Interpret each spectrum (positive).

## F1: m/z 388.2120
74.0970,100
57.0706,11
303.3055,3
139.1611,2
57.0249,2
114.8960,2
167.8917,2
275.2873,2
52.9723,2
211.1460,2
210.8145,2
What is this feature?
Tentative composition C22H30NO5+. Confidence 0.78. Observed at 575 s.
Peaks: 74.0970: C4H12N+; 57.0706: C4H9+

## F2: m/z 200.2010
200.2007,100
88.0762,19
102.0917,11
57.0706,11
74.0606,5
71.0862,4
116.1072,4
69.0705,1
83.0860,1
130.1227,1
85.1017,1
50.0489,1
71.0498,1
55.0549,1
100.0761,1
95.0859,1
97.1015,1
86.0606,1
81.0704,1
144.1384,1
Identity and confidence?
Likely Dodecanamide, CCCCCCCCCCCC(N)=O or a close isomer (C12H25NO, [M+H]+). Likely class: Fatty Acyls. Confidence 0.76. Observed at 580 s.
Peaks: 200.2007: precursor; 130.1227: C7H16NO+ loss of C5H10; 116.1072: C6H14NO+ loss of C6H12; 102.0917: C5H12NO+ loss of C7H14; 100.0761: C5H10NO+; 88.0762: C4H10NO+; 85.1017: C6H13+; 83.0860: C6H11+; 74.0606: C3H8NO+; 71.0862: C5H11+; 71.0498: C4H7O+; 69.0705: C5H9+; 57.0706: C4H9+; 55.0549: C4H7+
Structure candidates for C12H25NO [M+H]+, most likely first: Dodecanamide, CCCCCCCCCCCC(N)=O: 0.76; not listed: 0.24

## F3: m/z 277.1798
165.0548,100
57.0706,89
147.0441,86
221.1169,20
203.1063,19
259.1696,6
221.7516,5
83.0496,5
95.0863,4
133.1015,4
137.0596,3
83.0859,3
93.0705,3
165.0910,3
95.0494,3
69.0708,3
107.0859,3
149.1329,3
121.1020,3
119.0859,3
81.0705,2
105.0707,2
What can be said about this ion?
[M+H]+ of C17H24O3, probably 3,5-Di-tert-butyl-4-hydroxycinnamic acid, (E)-, CC(C)(C)c1cc(C=CC(=O)O)cc(C(C)(C)C)c1O. Confidence 0.70. Observed at 582 s.
Peaks: 259.1696: C17H23O2+ loss of H2O; 221.1169: C13H17O3+ (*c1cc(C=CC(=O)O)cc(C(C)(C)C)c1O); 203.1063: C13H15O2+ loss of C4H10O; 165.0548: C9H9O3+; 147.0441: C9H7O2+ coumaroyl acylium; 83.0496: C5H7O+; 57.0706: C4H9+ (*C(C)(C)C)
Structure candidates for C17H24O3 [M+H]+, most likely first: 3,5-Di-tert-butyl-4-hydroxycinnamic acid, (E)-, CC(C)(C)c1cc(C=CC(=O)O)cc(C(C)(C)C)c1O: 0.70; 6,8-ditert-butyl-2-hydroxy-2,3-dihydrochromen-4-one, CC(C)(C)c1cc2c(c(C(C)(C)C)c1)OC(O)CC2=O: 0.04; not listed: 0.26

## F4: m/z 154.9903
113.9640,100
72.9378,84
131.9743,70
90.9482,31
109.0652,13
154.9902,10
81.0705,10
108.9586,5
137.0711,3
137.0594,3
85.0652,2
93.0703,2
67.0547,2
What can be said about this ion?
Likely inorganic or metal-containing ion. Confidence 0.80. Observed at 584 s.

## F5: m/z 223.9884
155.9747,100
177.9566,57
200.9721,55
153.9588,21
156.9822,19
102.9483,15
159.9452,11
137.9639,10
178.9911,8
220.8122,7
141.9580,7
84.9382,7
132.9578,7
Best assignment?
Likely inorganic or metal-containing ion. Confidence 0.80. Observed at 584 s.

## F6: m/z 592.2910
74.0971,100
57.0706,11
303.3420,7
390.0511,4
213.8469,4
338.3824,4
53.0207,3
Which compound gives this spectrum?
Candidate ion formulas, none certain: C34H42NO8+ 0.12. By mass alone: 74.0971 C4H12N+. Observed at 588 s.

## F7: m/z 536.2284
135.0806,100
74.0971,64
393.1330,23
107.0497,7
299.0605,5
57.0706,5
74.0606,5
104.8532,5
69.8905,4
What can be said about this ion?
Candidate ion formulas, none certain: C30H34NO8+ 0.71. Assuming C30H34NO8+: fragment formulas: 393.1330 C23H21O6+, 135.0806 C9H11O+, 107.0497 C7H7O+, 74.0971 C4H12N+, 74.0606 C3H8NO+, 57.0706 C4H9+. Observed at 588 s.

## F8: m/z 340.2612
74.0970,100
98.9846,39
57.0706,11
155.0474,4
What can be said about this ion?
Candidate ion formulas, none certain: C21H35NNaO+ 0.08. By mass alone: 74.0970 C4H12N+. Observed at 588 s.

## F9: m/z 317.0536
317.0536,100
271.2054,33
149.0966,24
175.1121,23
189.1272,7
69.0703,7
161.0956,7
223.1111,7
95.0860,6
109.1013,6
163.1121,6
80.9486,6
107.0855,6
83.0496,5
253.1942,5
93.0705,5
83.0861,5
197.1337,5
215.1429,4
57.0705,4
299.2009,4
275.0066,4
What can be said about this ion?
Losses from the precursor: C3H6 to 275.0066. By mass alone: 109.1013 C8H13+, 107.0855 C8H11+, 95.0860 C7H11+, 93.0705 C7H9+, 83.0861 C6H11+, 83.0496 C5H7O+, 69.0703 C5H9+. Observed at 591 s.

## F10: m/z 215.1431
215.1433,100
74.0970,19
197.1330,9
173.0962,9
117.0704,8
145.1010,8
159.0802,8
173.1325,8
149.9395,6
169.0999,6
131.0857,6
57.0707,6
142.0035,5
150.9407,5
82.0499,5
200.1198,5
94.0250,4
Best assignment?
Composition C15H19O+; not identified further. Confidence 0.92. Observed at 593 s.
Peaks: 215.1433: precursor; 200.1198: C14H16O+•; 197.1330: C15H17+ loss of H2O; 173.1325: C13H17+ loss of C2H2O; 173.0962: C12H13O+ loss of C3H6; 159.0802: C11H11O+ loss of C4H8; 145.1010: C11H13+ loss of C4H6O; 131.0857: C10H11+ loss of C5H8O; 117.0704: C9H9+ loss of C6H10O; 57.0707: C4H9+
Structure candidates, most likely first: CC(=O)c1cc(C(C)C)c2c(c1)C(C)(O)CC2 as [M+H-H2O]+: 0.05; CC1(C)CC(=O)c2cc3c(cc21)CCCC3 as [M+H]+: 0.04; 3,8-dimethyl-5-propan-2-yl-8aH-azulen-1-one, CC1=CC(=O)C2C(C)=CC=C(C(C)C)C=C12 as [M+H]+: 0.03; not listed: 0.88

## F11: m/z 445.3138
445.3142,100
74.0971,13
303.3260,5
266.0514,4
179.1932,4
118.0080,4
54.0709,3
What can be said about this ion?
Composition C22H46NaO7+; not identified further. This ion alone may not settle the call. Observed at 593 s.

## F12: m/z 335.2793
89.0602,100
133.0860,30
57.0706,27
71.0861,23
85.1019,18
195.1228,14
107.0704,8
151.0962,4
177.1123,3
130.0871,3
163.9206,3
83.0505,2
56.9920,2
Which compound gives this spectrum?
Tentatively 2-[2-[2-(2-decoxyethoxy)ethoxy]ethoxy]ethanol, CCCCCCCCCCOCCOCCOCCOCCO or a related isomer (C18H38O5, [M+H]+). Likely class: Organooxygen compounds. Confidence 0.70. Observed at 594 s.
Peaks: 195.1228: C8H19O5+; 107.0704: C4H11O3+; 85.1019: C6H13+; 71.0861: C5H11+; 57.0706: C4H9+
Structure candidates for C18H38O5 [M+H]+, most likely first: 2-[2-[2-(2-decoxyethoxy)ethoxy]ethoxy]ethanol, CCCCCCCCCCOCCOCCOCCOCCO: 0.70; not listed: 0.30

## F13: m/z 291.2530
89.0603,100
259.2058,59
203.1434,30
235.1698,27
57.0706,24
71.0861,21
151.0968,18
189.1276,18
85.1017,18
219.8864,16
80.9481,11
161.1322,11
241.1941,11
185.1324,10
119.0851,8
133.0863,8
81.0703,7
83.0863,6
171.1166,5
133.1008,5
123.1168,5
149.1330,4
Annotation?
Tentatively 2-[2-(2-decoxyethoxy)ethoxy]ethanol, CCCCCCCCCCOCCOCCOCCO or a related isomer (C16H34O4, [M+H]+). Observed at 595 s.

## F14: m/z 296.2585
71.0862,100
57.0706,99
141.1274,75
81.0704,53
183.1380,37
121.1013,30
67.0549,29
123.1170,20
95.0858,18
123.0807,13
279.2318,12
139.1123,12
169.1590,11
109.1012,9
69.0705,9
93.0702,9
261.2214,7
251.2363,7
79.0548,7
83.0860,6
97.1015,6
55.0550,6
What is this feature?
Ion C18H34NO2+, likely [M+NH4]+ of C18H30O2; structure open. Confidence 0.71. Observed at 595 s.
Peaks: 279.2318: C18H31O2+ loss of NH3; 261.2214: C18H29O+ loss of H2O + NH3; 183.1380: C11H19O2+; 169.1590: C11H21O+; 141.1274: C9H17O+; 139.1123: C9H15O+; 123.1170: C9H15+; 123.0807: C8H11O+; 121.1013: C9H13+; 109.1012: C8H13+; 97.1015: C7H13+; 95.0858: C7H11+; 93.0702: C7H9+; 83.0860: C6H11+; 81.0704: C6H9+; 79.0548: C6H7+; 71.0862: C5H11+; 69.0705: C5H9+; 67.0549: C5H7+; 57.0706: C4H9+; 55.0550: C4H7+

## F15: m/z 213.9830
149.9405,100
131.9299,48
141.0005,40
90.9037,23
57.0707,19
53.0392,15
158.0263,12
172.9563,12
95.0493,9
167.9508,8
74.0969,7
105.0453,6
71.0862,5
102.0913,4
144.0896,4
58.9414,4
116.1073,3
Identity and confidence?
Likely inorganic or metal-containing ion. A better scan would help confirm this. Confidence 0.78. Observed at 596 s.

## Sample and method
Source given for the study: environmental samples
Acquired on: Q Exactive
Preparation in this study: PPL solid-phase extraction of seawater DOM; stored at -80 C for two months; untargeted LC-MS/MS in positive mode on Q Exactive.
This injection: method: LC-MS/MS positive mode, Q Exactive; setting: CTD cast seawater; material: seawater dissolved organic matter (PPL extract)
Dataset: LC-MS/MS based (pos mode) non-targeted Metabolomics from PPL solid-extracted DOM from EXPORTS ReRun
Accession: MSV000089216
